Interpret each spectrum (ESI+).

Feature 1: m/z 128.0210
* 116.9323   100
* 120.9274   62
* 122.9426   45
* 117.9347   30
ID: Likely inorganic or metal-containing ion. RT 94 s.

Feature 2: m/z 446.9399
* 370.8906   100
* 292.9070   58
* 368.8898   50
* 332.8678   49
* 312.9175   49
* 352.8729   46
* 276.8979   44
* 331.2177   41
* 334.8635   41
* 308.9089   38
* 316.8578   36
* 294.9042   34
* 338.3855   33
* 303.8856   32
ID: Likely inorganic or metal-containing ion. RT 96 s.

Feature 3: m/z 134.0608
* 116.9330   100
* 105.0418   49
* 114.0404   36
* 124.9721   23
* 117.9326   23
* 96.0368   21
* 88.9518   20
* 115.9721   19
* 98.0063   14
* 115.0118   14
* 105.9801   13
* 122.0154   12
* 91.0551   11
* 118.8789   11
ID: Mass differences fit HNCO to 91.0551. RT 98 s.

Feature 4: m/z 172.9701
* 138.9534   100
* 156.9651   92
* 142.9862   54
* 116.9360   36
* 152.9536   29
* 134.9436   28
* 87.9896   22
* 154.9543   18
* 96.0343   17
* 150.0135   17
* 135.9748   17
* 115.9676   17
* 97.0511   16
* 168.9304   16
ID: Likely inorganic or metal-containing ion. RT 103 s.

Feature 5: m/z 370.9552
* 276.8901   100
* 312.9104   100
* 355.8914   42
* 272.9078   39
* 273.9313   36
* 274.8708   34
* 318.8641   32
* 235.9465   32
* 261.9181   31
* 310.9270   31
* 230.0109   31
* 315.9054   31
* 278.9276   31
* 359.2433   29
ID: Likely inorganic or metal-containing ion. RT 104 s.

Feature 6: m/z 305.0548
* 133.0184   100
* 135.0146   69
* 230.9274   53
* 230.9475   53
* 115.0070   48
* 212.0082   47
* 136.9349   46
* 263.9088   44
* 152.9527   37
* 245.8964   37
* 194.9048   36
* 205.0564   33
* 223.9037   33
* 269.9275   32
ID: Likely inorganic or metal-containing ion. RT 106 s.

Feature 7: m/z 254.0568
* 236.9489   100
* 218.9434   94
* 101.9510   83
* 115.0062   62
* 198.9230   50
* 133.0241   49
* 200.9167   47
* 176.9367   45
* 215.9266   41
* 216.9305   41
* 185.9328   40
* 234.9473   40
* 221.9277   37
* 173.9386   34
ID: Likely inorganic or metal-containing ion. RT 109 s.

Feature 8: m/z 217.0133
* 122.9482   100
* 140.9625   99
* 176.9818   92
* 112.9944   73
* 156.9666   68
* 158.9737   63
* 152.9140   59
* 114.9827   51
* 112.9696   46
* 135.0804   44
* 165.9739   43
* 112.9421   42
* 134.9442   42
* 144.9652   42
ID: Best ion formula, uncertain: C5H14O3PS2+. Some main peaks are unassigned, so the spectrum may be mixed. RT 110 s.

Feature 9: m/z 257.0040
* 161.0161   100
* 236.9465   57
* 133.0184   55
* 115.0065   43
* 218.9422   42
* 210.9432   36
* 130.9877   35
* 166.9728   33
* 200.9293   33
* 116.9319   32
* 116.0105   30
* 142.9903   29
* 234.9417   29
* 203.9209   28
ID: Likely inorganic or metal-containing ion. RT 110 s.

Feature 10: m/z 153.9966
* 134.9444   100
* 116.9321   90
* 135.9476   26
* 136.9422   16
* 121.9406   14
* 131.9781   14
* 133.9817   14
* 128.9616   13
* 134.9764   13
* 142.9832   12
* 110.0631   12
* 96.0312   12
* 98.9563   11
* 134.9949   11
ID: Likely inorganic or metal-containing ion. RT 114 s.

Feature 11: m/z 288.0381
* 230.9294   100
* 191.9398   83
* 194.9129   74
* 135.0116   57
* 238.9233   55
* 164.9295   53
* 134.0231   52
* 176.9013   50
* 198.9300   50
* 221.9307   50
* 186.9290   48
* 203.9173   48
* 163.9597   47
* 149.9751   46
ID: Likely inorganic or metal-containing ion. RT 115 s.

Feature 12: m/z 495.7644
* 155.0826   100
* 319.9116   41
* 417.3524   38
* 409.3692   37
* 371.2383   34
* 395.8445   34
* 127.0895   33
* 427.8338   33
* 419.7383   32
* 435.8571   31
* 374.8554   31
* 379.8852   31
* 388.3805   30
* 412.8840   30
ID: Likely inorganic or metal-containing ion. RT 116 s.

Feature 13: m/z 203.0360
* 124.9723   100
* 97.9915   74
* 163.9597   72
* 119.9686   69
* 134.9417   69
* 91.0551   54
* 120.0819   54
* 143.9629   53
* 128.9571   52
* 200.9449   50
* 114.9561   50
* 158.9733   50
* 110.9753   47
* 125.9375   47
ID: Likely inorganic or metal-containing ion. RT 118 s.

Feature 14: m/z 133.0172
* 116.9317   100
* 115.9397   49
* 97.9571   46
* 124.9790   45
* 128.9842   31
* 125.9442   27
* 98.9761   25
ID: Likely inorganic or metal-containing ion. RT 118 s.

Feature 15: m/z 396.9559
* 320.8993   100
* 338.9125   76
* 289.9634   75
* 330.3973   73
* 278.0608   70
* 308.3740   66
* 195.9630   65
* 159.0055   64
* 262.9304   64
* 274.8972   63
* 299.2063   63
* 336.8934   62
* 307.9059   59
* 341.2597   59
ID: Likely inorganic or metal-containing ion. RT 121 s.

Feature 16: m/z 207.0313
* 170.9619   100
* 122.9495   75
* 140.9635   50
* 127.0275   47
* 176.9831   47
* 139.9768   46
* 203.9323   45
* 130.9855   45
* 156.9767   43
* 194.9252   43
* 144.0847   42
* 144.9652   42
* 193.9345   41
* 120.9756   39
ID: Likely inorganic or metal-containing ion. RT 123 s.

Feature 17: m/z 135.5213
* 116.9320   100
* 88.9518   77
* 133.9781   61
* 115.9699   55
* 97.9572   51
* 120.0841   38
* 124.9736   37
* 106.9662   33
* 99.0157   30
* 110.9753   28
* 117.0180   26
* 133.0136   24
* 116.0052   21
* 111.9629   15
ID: Likely inorganic or metal-containing ion. RT 124 s.

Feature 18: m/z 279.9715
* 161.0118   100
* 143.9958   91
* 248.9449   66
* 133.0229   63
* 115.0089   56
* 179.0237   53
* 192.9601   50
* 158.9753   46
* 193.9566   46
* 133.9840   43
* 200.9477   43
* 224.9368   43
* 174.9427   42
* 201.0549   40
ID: Likely inorganic or metal-containing ion. RT 124 s.

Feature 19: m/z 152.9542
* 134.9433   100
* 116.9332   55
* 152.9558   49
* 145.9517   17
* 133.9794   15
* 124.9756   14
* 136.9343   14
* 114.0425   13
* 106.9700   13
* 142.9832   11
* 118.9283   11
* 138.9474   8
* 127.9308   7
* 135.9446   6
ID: Likely inorganic or metal-containing ion. RT 132 s.

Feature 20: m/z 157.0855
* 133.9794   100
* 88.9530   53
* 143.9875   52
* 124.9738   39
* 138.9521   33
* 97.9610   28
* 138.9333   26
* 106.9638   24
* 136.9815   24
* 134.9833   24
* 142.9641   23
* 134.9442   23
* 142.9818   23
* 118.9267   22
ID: Best ion formula, uncertain: C6H14NaO3+. This spectrum alone may not be enough to confirm it. Some main peaks are unassigned, so the spectrum may be mixed. RT 138 s.

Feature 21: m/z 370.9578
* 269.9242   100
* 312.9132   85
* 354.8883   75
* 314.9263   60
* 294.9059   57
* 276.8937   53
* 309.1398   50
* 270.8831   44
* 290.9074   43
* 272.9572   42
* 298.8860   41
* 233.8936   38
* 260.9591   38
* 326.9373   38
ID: Likely inorganic or metal-containing ion. RT 138 s.

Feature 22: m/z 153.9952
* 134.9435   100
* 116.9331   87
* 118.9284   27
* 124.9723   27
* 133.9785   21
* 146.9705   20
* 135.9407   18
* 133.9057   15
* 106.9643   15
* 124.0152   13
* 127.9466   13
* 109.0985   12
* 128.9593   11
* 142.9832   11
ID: Likely inorganic or metal-containing ion. RT 141 s.

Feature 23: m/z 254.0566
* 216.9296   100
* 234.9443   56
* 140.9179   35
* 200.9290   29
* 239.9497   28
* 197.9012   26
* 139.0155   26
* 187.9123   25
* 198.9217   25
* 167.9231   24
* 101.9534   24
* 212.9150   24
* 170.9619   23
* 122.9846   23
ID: Likely inorganic or metal-containing ion. RT 141 s.

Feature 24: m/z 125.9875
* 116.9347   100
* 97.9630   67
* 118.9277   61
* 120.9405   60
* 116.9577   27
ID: Likely inorganic or metal-containing ion. RT 147 s.

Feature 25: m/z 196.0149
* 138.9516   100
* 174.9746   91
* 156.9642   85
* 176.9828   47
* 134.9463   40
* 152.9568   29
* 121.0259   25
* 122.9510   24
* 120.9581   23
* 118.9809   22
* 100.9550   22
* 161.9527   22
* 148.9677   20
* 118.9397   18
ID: Likely inorganic or metal-containing ion. RT 148 s.

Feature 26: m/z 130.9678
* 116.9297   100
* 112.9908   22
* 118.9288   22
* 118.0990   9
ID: Likely inorganic or metal-containing ion. RT 151 s.

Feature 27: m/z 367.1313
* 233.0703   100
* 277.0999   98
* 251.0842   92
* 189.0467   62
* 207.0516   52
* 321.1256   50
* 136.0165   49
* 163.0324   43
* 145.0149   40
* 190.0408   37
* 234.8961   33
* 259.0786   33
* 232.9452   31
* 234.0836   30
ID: Ranked ion formulas (unconfirmed): C12H23N4O7S+ (71% of fragment height). Mass differences fit CH2O2 to 321.1256. RT 169 s.

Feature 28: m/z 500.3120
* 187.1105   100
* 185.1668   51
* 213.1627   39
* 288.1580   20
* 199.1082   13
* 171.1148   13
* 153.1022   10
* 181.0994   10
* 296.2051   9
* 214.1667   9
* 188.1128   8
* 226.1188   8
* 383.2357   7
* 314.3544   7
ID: Best ion formula, uncertain: C23H42N5O7+. RT 173 s.
Chance of each structure for C23H41N5O7 [M+H]+: CCC(C)C(NC(=O)C(N)C(C)C)C(=O)NC(C(=O)N1CCCC1C(=O)NC(C)C(=O)O)C(C)O (in silico): 6%; CC(C)CC(N)C(=O)NC(C(=O)NC(C(=O)N1CCCC1C(=O)NC(C)C(=O)O)C(C)O)C(C)C (in silico): 5%; something else: 89%
Peak assignments: m/z 226.1188 C10H16N3O3+; m/z 199.1082 C9H15N2O3+; m/z 187.1105 C11H13N3+•; m/z 185.1668 C10H21N2O+; m/z 153.1022 C8H13N2O+

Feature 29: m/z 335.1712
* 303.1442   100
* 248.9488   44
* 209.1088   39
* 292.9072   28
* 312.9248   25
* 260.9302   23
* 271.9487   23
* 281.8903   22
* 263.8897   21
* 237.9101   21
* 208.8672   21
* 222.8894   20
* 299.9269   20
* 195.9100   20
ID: Mass differences fit CH4O to 303.1442. RT 173 s.

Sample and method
Organism: Homo sapiens
MS platform: maXis
Study design: Mucus samples from cystic fibrosis patients (paired lung and sinus), non-CF sinusitis patients and healthy controls were profiled by LC-MS/MS. The design allows comparing sample site (lung vs sinus) within patients.
Preparation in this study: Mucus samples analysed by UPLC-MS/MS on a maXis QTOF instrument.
Run details: material: sinus mucus
Dataset: CF sinusitis samples
